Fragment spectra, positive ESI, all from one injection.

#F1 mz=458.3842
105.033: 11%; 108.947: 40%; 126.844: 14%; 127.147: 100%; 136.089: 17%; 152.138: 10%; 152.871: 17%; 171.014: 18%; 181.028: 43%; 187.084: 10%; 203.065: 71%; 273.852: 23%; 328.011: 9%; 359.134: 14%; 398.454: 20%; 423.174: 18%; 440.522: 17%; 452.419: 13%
Best ion formula, uncertain: C26H52NO5+. Some main peaks are unassigned, so the spectrum may be mixed. Retention time: 59.3 min.

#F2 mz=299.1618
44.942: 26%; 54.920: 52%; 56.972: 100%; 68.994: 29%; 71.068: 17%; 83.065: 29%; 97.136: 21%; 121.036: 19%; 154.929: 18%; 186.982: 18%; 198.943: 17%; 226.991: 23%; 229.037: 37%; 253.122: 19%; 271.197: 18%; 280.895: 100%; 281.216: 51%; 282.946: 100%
Best ion formula, uncertain: C17H24NaO3+. Another ion of the same compound would help confirm this. Retention time: 59.3 min.

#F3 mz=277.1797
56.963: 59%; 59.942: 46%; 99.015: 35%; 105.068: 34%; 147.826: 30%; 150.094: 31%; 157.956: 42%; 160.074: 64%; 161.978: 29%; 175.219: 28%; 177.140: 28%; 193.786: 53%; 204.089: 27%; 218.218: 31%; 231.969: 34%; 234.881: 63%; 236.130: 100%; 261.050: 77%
Best ion formula, uncertain: C17H25O3+. This scan alone may not settle the call. Some main peaks are unassigned, so the spectrum may be mixed. Retention time: 59.3 min.

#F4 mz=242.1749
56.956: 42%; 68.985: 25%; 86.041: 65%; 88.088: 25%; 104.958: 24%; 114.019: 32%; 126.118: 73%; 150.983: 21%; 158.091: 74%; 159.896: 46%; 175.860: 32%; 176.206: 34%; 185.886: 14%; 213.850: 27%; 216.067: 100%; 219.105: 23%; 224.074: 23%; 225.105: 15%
Best ion formula, uncertain: C13H24NO3+. Some main peaks are unassigned, so the spectrum may be mixed. Retention time: 59.3 min.

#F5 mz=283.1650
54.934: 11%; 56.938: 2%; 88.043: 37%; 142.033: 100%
Best ion formula, uncertain: C14H23N2O4+. This scan alone may not settle the call. Some main peaks are unassigned, so the spectrum may be mixed. Retention time: 59.3 min.

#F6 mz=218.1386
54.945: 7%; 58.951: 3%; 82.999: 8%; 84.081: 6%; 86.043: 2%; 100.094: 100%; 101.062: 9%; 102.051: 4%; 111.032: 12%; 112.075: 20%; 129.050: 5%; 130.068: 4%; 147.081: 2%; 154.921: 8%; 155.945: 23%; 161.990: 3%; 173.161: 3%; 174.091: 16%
Best ion formula, uncertain: C10H20NO4+. Some main peaks are unassigned, so the spectrum may be mixed. Retention time: 59.3 min.

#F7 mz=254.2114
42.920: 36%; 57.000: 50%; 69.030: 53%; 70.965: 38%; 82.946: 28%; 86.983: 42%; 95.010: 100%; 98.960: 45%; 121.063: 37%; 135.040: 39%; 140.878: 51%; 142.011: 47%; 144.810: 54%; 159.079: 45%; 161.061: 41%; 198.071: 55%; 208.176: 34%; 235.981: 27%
Best ion formula, uncertain: C15H28NO2+. Some main peaks are unassigned, so the spectrum may be mixed. Retention time: 59.3 min.

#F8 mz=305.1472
54.927: 10%; 71.058: 5%; 72.962: 11%; 99.041: 100% C3H8NaO2+; 107.006: 8%; 112.975: 10%; 120.982: 4%; 151.020: 4%; 164.071: 14% C9H10NO2+ (loss of C5H12NNaO2); 165.007: 6%; 173.976: 4%; 183.001: 4%; 206.121: 4%; 235.152: 6%; 244.975: 4%; 246.841: 5%; 288.126: 6%; 289.306: 6%
Best ion formula, uncertain: C14H22N2NaO4+. Retention time: 59.3 min.

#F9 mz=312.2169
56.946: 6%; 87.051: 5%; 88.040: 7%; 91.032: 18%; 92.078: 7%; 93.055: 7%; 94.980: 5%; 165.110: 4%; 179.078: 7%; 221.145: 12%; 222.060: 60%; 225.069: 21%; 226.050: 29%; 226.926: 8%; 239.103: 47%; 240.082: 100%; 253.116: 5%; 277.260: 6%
Best ion formula, uncertain: C17H30NO4+. Some main peaks are unassigned, so the spectrum may be mixed. Retention time: 59.3 min.

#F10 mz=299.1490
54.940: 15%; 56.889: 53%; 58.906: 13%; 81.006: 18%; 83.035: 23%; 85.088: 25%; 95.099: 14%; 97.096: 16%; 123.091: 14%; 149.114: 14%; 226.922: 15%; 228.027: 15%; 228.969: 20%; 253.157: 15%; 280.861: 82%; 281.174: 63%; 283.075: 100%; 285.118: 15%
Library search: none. Formula: undetermined. Retention time: 59.3 min.

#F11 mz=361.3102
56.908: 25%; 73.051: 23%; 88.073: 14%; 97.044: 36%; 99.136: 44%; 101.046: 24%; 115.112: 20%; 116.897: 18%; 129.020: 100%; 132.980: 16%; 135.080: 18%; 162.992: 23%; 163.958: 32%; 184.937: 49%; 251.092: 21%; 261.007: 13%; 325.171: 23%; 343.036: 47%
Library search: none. Formula: undetermined. Retention time: 59.3 min.

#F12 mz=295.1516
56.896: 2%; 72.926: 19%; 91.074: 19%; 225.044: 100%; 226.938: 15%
Best ion formula, uncertain: C14H24NaO5+. Another ion of the same compound would help confirm this. Some main peaks are unassigned, so the spectrum may be mixed. Retention time: 59.3 min.

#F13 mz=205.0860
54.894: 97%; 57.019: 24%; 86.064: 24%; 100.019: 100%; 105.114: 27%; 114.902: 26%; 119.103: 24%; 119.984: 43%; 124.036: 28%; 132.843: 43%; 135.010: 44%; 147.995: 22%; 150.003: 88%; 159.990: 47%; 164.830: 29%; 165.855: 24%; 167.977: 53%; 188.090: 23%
Best ion formula, uncertain: C12H13O3+. Some main peaks are unassigned, so the spectrum may be mixed. Retention time: 59.3 min.

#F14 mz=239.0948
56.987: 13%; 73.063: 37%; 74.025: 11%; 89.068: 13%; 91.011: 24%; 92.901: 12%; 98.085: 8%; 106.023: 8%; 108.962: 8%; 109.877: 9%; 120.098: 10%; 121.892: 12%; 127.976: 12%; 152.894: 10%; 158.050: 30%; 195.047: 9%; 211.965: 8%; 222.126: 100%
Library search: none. Formula: undetermined. Retention time: 59.3 min.

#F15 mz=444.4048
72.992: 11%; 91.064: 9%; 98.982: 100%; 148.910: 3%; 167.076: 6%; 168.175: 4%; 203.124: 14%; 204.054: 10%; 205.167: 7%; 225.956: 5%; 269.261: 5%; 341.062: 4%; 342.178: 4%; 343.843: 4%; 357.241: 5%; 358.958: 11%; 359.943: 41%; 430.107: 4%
Best ion formula, uncertain: C26H54NO4+. Some main peaks are unassigned, so the spectrum may be mixed. Retention time: 59.3 min.

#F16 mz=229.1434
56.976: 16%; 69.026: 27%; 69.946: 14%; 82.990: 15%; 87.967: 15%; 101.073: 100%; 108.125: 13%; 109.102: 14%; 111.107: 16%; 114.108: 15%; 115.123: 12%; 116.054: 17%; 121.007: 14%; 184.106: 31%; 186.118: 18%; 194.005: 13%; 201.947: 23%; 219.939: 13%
Best ion formula, uncertain: C12H21O4+. Another ion of the same compound would help confirm this. Some main peaks are unassigned, so the spectrum may be mixed. Retention time: 59.3 min.

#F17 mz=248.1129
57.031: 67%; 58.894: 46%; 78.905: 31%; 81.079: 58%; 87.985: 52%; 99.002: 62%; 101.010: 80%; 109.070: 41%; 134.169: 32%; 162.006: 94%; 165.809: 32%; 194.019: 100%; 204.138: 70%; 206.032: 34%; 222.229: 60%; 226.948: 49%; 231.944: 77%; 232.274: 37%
Best ion formula, uncertain: C10H18NO6+. Some main peaks are unassigned, so the spectrum may be mixed. Retention time: 59.3 min.

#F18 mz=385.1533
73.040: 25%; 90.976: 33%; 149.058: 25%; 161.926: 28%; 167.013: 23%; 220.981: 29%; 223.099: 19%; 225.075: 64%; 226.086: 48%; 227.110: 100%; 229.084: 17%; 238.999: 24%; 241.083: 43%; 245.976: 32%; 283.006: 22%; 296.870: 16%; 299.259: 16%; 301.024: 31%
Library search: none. Formula: undetermined. Losses from the precursor: C6H10O5 to 223.099. Retention time: 59.3 min.

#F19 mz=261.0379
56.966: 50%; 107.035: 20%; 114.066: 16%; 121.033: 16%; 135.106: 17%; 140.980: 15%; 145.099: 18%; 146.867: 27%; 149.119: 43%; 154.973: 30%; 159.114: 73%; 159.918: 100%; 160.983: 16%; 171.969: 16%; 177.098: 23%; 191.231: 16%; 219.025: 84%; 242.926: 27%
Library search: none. Formula: undetermined. Retention time: 59.3 min.

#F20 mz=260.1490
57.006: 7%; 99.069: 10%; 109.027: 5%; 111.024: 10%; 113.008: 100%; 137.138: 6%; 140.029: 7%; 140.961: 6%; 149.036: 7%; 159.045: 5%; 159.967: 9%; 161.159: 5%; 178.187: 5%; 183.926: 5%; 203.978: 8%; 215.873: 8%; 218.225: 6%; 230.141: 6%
Best ion formula, uncertain: C12H22NO5+. This scan alone may not settle the call. Some main peaks are unassigned, so the spectrum may be mixed. Retention time: 59.3 min.

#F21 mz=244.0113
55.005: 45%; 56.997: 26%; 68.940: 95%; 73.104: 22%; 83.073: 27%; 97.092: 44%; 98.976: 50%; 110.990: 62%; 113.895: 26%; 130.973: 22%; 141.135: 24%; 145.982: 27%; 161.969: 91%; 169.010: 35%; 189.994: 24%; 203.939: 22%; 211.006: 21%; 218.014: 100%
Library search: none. Formula: undetermined. Retention time: 59.4 min.

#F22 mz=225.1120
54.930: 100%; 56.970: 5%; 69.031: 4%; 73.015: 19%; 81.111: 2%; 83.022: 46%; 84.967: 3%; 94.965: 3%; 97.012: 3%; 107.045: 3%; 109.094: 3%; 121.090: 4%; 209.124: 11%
The ion is C12H17O4+. This scan alone may not settle the call. Some main peaks are unassigned, so the spectrum may be mixed. Retention time: 59.3 min.

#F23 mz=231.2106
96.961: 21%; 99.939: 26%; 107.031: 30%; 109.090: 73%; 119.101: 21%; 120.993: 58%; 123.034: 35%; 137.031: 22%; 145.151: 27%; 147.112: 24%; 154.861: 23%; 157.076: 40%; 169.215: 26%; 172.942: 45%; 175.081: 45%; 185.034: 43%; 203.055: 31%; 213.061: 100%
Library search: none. Formula: undetermined. Retention time: 59.3 min.

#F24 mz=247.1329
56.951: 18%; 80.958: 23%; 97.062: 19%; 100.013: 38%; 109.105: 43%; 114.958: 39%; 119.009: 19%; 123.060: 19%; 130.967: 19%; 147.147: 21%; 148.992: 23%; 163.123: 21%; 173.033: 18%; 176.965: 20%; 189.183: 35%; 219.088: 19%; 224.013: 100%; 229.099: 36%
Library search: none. Formula: undetermined. Retention time: 59.3 min.

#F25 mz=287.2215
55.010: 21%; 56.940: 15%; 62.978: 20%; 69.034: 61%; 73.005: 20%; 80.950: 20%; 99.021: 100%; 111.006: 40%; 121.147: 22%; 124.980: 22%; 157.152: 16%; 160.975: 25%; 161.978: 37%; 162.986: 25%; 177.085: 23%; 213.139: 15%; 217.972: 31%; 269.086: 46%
Best ion formula, uncertain: C16H31O4+. Some main peaks are unassigned, so the spectrum may be mixed. Retention time: 59.3 min.

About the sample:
Species: Homo sapiens
Mass spectrometer: Orbitrap Eclipse
Preparation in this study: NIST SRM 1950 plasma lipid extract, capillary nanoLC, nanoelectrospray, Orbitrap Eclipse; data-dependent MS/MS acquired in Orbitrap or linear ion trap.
Material: plasma (NIST SRM 1950 reference material)
Method: MS/MS in quadrupole linear ion trap
Data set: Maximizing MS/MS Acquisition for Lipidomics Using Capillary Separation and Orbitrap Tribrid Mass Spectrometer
